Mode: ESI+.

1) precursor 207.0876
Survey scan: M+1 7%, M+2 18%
(43.0177 100) "C2H3O+ (loss of C7H8N4O)";
(58.0649 9) "C3H8N+ (loss of C6H3N3O2)";
(71.0489 58) "C4H7O+ (loss of C5H4N4O)";
(80.9448 7);
(81.0698 4) "C6H9+ (loss of C3H2N4O2)";
(84.9595 8);
(116.9661 5);
(137.0454 81) "C5H5N4O+ (loss of C4H6O)";
(139.9818 5);
(207.0870 17) "C9H11N4O2+ precursor"
Call: Tentative composition C9H11N4O2+. This spectrum alone may not be enough to confirm it. Retention 325 s. Energy setting: 35.
Possible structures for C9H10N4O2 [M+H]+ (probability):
CC(=O)CCn1cnc2c(=O)[nH]cnc21 (in silico) (9%)
CC(=O)CCn1cnc2nc[nH]c(=O)c21 (in silico) (5%)
9-(oxolan-2-yl)-1H-purin-6-one, O=c1[nH]cnc2c1ncn2C1CCCO1 (3%)
none of these (83%)

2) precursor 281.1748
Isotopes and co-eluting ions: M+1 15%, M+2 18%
(47.9808 8);
(55.0177 19) "C3H3O+";
(57.0696 21) "C4H9+";
(68.9490 10);
(73.0281 15) "C3H5O2+";
(79.0935 10);
(83.0849 10) "C6H11+ (loss of C10H14O4)";
(84.9594 19);
(95.0967 9);
(101.0229 25) "C4H5O3+ (loss of C12H20O)";
(123.0804 10) "C8H11O+ (loss of C8H14O3)";
(177.8605 9);
(214.1083 10);
(281.1740 100) "C16H25O4+ precursor"
Call: Tentative composition C16H25O4+. Retention 417 s. Energy setting: 35.

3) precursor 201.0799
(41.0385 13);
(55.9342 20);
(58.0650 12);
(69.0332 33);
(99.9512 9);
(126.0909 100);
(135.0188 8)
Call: Unknown. Retention 360 s. Energy setting: 35.

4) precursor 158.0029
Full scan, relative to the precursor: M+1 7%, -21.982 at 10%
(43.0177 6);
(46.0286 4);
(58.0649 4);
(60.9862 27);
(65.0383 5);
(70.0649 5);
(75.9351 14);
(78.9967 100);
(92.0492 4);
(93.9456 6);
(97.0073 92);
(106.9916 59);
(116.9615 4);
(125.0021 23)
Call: No confident match or formula. Retention 435 s. Energy setting: 35.

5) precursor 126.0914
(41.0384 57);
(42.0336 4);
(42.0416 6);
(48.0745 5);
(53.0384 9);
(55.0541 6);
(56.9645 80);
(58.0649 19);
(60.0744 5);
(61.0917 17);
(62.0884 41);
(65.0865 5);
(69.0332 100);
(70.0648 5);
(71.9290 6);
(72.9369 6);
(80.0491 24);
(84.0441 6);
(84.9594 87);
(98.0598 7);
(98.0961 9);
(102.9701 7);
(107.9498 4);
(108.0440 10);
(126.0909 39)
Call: Ion formula C7H12NO+; adduct and structure open. The spectrum may be mixed. Retention 300 s. Energy setting: 35.

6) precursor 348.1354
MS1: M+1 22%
(70.0648 18) "C4H8N+";
(85.0283 4) "C4H5O2+";
(205.0403 6) "C10H6FN2O2+ (loss of C7H13NO2)";
(205.0766 5) "C11H10FN2O+ (loss of C6H9NO3)";
(219.0561 12) "C11H8FN2O2+ (loss of C6H11NO2)";
(221.0718 16) "C11H10FN2O2+ (loss of C6H9NO2)";
(233.0720 6) "C12H10FN2O2+ (loss of C5H9NO2)";
(247.0876 5) "C13H12FN2O2+ (loss of C4H7NO2)";
(261.1030 100) "C14H14FN2O2+ (loss of C3H5NO2)";
(284.1394 14);
(304.1454 61) "C16H19FN3O2+ (loss of CO2)";
(348.1351 46) "C17H19FN3O4+ precursor"
Call: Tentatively Ofloxacin impurity e, CC1COc2c(N3CCNCC3)c(F)cc3c(=O)c(C(=O)O)cn1c23 or a related isomer (C17H18FN3O4, [M+H]+). Likely class: Quinolines and derivatives. Retention 375 s. Energy setting: 35.
Possible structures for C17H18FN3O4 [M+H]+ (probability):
Ofloxacin impurity e, CC1COc2c(N3CCNCC3)c(F)cc3c(=O)c(C(=O)O)cn1c23 (44%)
none of these (56%)

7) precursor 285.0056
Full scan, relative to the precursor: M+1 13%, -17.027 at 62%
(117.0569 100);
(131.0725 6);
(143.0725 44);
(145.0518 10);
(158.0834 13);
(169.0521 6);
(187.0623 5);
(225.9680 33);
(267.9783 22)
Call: Tentative composition C11H12BrN2O2+. The selected precursor is its M+2 isotope peak. Retention 404 s. Energy setting: 35.

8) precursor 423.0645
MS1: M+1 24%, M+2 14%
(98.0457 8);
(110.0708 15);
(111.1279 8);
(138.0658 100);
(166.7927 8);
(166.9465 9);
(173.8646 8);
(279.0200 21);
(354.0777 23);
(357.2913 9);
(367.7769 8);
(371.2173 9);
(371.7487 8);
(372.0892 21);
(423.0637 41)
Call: Unknown. Retention 335 s. Energy setting: 35.

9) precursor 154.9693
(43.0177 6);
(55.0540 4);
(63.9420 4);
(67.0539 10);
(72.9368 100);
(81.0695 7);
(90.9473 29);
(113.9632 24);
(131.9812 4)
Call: Not annotated. The spectrum may be mixed. Retention 315 s. Energy setting: 35.

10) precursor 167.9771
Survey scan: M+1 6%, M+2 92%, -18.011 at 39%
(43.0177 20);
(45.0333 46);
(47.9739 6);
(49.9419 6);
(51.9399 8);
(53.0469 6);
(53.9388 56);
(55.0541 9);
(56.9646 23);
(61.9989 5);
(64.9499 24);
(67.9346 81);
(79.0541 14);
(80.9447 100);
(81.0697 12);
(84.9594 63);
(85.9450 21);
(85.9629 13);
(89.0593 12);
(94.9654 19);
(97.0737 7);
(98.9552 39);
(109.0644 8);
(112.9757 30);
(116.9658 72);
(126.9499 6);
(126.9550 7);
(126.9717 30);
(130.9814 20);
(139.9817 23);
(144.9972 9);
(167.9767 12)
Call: Likely inorganic or metal-containing ion. Retention 432 s. Energy setting: 35.

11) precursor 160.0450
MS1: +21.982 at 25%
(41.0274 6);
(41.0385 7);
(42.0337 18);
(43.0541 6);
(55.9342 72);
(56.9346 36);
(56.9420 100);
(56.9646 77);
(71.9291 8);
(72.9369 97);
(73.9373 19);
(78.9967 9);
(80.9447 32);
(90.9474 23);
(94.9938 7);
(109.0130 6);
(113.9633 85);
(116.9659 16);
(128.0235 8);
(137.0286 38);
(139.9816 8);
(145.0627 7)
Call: Not annotated. Retention 335 s. Energy setting: 35.

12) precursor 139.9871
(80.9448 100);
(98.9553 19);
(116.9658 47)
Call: Likely inorganic or metal-containing ion. The spectrum may be mixed. Retention 310 s. Energy setting: 35.

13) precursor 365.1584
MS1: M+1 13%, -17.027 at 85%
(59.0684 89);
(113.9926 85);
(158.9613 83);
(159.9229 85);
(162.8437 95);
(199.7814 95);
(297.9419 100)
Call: Tentative composition C14H30KO8+. Another ion of the same compound would help confirm this. Much of the strong signal is not assigned to this ion. Retention 377 s. Energy setting: 35.

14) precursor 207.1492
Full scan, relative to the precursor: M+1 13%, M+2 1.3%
(58.0649 100) "C3H8N+ (loss of C9H11NO)"
Call: C12H19N2O+; most likely C12H18N2O as [M+H]+. No structure assigned. Retention 367 s. Energy setting: 35.
Possible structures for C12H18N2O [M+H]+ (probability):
Norlidocaine, CCNCC(=O)Nc1c(C)cccc1C (26%)
2-amino-2',6'-butyroxylidide, CCC(N)C(=O)Nc1c(C)cccc1C (3%)
none of these (71%)

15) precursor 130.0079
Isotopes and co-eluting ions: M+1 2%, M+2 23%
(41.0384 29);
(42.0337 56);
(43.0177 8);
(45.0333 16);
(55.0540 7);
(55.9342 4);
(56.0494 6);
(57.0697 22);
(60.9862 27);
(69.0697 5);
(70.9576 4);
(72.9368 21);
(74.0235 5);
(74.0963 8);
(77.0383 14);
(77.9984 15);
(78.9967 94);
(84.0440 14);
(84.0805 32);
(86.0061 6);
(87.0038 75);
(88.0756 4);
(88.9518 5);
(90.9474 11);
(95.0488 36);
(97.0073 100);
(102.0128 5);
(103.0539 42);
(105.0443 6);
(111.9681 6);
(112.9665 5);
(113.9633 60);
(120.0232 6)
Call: Unknown. Retention 344 s. Energy setting: 35.

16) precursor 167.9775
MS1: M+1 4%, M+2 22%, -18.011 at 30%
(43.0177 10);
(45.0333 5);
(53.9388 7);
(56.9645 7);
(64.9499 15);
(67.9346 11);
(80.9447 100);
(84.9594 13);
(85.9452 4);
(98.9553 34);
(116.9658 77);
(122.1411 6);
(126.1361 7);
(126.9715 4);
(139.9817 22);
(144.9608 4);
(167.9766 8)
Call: Likely inorganic or metal-containing ion. Retention 362 s. Energy setting: 35.

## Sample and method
Species: Homo sapiens
Acquired on: Thermo Orbitrap Fusion Lumos Tribrid
Study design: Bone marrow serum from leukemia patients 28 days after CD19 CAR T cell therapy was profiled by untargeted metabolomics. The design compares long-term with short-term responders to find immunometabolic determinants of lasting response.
Time: day 28 after CAR T infusion
Material: bone marrow serum
Treatment: CD19 CAR T cell therapy
Clinical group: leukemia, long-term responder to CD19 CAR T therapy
Method: reversed-phase positive
Study: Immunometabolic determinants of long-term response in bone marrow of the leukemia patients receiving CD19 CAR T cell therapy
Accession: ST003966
